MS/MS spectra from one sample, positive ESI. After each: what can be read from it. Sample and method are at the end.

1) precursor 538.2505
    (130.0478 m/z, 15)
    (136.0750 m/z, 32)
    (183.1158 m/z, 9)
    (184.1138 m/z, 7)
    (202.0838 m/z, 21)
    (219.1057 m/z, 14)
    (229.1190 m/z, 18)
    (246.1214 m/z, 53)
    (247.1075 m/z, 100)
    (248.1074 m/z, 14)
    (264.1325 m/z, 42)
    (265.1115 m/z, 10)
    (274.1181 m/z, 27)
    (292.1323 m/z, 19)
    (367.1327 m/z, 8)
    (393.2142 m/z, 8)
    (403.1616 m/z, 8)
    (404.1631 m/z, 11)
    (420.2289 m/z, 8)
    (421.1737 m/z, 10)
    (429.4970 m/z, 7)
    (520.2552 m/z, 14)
Low-mass fragments fit 136.0750 C8H10NO+. Commonly read as 136.0750 (tyrosine immonium), though other structures fit. Eluted at 2.4 min.

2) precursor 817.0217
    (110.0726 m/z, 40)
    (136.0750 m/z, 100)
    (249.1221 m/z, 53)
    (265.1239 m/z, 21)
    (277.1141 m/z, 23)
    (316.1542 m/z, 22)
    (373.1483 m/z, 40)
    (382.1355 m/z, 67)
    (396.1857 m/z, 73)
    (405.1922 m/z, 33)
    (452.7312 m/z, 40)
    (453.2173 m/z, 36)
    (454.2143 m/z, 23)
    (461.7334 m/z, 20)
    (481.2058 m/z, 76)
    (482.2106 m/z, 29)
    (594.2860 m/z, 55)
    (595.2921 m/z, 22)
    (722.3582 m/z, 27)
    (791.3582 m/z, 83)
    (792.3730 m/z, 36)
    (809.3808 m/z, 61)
Low-mass fragments fit 136.0750 C8H10NO+. Commonly read as 136.0750 (tyrosine immonium), though other structures fit. Eluted at 3.9 min.

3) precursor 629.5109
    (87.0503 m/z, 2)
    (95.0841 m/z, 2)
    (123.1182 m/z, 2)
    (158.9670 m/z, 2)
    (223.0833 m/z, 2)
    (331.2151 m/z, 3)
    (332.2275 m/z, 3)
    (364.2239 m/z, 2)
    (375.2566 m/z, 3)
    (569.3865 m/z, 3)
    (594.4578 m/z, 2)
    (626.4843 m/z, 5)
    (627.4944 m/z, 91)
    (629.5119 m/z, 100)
Tentative composition C38H70NaO5+. Eluted at 10.4 min.

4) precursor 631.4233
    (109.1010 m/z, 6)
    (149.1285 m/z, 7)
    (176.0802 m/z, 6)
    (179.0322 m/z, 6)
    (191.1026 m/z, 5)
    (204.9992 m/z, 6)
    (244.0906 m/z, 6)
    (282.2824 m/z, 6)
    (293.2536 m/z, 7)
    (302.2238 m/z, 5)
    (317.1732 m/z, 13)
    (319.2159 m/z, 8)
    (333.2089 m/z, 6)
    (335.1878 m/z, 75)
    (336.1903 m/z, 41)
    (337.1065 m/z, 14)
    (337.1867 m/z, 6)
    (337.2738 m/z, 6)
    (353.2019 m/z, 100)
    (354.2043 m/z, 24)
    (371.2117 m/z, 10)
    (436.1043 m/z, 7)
Low-mass fragments fit 149.1285 C6H17N2O2+, 109.1010 C8H13+. Eluted at 6.5 min.

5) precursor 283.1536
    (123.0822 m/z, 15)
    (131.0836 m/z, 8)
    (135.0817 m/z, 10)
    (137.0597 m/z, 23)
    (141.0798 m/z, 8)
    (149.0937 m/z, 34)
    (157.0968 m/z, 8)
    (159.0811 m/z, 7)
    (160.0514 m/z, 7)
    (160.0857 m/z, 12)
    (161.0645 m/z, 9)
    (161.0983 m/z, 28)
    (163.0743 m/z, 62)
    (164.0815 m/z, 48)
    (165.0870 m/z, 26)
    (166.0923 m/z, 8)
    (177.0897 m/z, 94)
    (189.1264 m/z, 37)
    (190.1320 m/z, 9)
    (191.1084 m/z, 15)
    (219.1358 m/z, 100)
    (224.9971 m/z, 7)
Composition C15H23O5+; not identified further. Eluted at 3.5 min.

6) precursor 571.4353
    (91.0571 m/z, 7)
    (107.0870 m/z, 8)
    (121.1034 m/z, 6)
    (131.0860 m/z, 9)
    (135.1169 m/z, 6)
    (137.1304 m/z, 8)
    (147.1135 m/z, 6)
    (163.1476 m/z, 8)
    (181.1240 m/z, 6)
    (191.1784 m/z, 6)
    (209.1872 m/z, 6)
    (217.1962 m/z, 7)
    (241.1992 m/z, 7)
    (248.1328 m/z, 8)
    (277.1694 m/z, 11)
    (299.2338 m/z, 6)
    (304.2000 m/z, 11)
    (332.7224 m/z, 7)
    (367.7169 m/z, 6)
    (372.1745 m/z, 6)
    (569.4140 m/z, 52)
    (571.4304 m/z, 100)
Low-mass fragments fit 163.1476 C12H19+, 135.1169 C10H15+. Eluted at 9.4 min.

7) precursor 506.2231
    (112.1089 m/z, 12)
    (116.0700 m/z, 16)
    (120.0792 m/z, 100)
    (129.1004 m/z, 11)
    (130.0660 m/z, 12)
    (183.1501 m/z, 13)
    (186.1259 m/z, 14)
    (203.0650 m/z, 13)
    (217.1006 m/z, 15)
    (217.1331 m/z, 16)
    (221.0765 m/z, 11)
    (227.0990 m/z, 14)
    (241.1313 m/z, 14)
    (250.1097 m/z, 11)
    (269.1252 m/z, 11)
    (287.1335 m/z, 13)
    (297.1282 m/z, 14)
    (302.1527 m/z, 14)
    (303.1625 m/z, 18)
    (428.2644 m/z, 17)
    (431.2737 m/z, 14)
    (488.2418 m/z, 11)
Low-mass fragments fit 116.0700 C5H10NO2+. Eluted at 3.8 min.

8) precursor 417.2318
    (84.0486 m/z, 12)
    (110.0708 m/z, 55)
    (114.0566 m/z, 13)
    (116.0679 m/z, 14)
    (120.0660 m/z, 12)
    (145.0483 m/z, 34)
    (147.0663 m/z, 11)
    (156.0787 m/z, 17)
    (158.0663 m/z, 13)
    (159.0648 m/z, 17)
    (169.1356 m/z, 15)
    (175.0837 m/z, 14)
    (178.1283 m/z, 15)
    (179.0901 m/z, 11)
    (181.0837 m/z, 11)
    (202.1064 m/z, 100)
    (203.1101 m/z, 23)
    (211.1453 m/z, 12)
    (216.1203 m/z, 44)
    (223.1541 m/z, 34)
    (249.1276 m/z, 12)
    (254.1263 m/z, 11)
Low-mass fragments fit 159.0648 C7H11O4+, 147.0663 C7H7N4+, 110.0708 C5H8N3+. Commonly read as 110.0708 (histidine immonium), though other structures fit. Eluted at 2.9 min.

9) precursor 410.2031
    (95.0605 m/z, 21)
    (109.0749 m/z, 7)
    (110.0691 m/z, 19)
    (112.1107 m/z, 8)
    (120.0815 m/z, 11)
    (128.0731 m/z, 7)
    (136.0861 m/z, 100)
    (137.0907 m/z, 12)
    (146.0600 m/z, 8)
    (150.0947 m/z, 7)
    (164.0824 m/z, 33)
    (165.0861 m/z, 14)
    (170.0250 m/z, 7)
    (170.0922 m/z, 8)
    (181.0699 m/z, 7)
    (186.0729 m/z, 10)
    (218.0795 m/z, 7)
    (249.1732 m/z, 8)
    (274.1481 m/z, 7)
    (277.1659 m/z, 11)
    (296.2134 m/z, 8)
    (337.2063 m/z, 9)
Low-mass fragments fit 136.0861 C7H10N3+, 95.0605 C5H7N2+. Eluted at 1.1 min.

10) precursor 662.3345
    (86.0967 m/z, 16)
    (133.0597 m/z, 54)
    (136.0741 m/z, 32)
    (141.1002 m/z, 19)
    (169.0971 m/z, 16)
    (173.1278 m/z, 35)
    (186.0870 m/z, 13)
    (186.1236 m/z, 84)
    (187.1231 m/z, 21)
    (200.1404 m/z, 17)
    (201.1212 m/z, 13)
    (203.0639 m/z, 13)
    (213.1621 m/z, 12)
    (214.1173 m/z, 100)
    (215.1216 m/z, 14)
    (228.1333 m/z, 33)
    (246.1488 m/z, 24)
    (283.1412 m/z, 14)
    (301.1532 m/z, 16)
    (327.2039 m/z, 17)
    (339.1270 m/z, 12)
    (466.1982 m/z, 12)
Low-mass fragments fit 173.1278 C8H17N2O2+, 169.0971 C8H13N2O2+, 86.0967 C5H12N+. Commonly read as 86.0967 (leucine or isoleucine immonium), though other structures fit. Eluted at 3.6 min.

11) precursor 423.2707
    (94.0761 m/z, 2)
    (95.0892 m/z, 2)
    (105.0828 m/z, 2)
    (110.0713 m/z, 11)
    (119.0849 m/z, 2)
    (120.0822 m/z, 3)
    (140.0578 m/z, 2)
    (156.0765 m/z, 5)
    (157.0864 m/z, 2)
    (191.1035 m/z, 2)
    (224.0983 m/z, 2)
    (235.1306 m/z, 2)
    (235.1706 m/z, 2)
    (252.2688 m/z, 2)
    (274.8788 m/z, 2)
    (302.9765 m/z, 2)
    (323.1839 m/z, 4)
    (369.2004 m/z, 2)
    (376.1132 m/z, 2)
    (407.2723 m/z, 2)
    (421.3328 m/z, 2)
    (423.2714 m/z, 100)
Low-mass fragments fit 156.0765 C6H10N3O2+, 119.0849 C9H11+. Eluted at 6.3 min.

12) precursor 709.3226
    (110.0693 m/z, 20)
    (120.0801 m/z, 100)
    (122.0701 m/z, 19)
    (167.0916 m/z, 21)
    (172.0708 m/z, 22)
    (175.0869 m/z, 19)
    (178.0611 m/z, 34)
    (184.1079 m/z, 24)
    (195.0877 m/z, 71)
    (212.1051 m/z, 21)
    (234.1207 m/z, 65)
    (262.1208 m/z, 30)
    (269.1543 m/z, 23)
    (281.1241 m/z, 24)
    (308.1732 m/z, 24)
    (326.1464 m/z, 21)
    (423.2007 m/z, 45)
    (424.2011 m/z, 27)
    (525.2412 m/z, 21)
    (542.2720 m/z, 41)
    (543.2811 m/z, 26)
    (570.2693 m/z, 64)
Low-mass fragments fit 172.0708 C6H10N3O3+, 120.0801 C8H10N+. Commonly read as 120.0801 (phenylalanine immonium), though other structures fit. Eluted at 3.9 min.

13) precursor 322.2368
    (80.0506 m/z, 6)
    (95.0838 m/z, 5)
    (123.0682 m/z, 6)
    (136.0769 m/z, 12)
    (150.1362 m/z, 6)
    (151.0420 m/z, 6)
    (168.0817 m/z, 8)
    (179.1323 m/z, 19)
    (199.0765 m/z, 5)
    (200.9430 m/z, 7)
    (213.0961 m/z, 6)
    (228.9767 m/z, 5)
    (260.1571 m/z, 6)
    (262.2148 m/z, 6) = C17H28NO+
    (273.2060 m/z, 5)
    (278.0813 m/z, 5)
    (290.2094 m/z, 86) = C18H28NO2+
    (291.2185 m/z, 10) = C18H29NO2+•
    (292.2202 m/z, 5)
    (302.1638 m/z, 7)
    (320.2516 m/z, 7)
    (322.2380 m/z, 100) = precursor
C19H32NO3+; most likely C19H31NO3 as [M+H]+. No structure assigned. Eluted at 4.8 min.

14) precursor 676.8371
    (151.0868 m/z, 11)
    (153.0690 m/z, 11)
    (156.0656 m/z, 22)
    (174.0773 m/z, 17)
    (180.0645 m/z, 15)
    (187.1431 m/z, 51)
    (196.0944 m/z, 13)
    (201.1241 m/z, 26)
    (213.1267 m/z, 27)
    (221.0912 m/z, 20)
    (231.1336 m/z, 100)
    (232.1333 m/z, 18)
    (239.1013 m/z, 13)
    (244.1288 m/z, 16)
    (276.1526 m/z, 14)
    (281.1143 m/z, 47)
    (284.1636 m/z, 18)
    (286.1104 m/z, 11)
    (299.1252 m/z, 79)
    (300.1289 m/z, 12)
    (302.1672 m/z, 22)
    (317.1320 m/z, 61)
Unassigned. Eluted at 2.7 min.

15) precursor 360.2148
    (103.0529 m/z, 9) = C8H7+
    (104.0654 m/z, 8)
    (105.0682 m/z, 6)
    (106.0770 m/z, 7)
    (116.0651 m/z, 7)
    (120.0812 m/z, 100) = C8H10N+
    (121.0889 m/z, 15) = C8H11N+•
    (133.0636 m/z, 11) = C9H9O+
    (133.0972 m/z, 7)
    (143.0862 m/z, 8)
    (144.0878 m/z, 9)
    (146.0590 m/z, 8) = C9H8NO+
    (148.1201 m/z, 10)
    (159.0940 m/z, 10)
    (161.0954 m/z, 6) = C11H13O+
    (161.1336 m/z, 8)
    (166.0863 m/z, 20) = C9H12NO2+
    (169.0219 m/z, 6)
    (188.0765 m/z, 6)
    (217.1986 m/z, 6)
    (313.1926 m/z, 6)
    (323.1943 m/z, 7)
Tentative composition C21H30NO4+. This scan alone may not settle the call. Eluted at 5.1 min.

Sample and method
Source: Mus musculus
MS platform: impact
Method: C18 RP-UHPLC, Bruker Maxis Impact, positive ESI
Material: caecum tissue
Health: healthy
Extract: methanol-water (1:1)
Data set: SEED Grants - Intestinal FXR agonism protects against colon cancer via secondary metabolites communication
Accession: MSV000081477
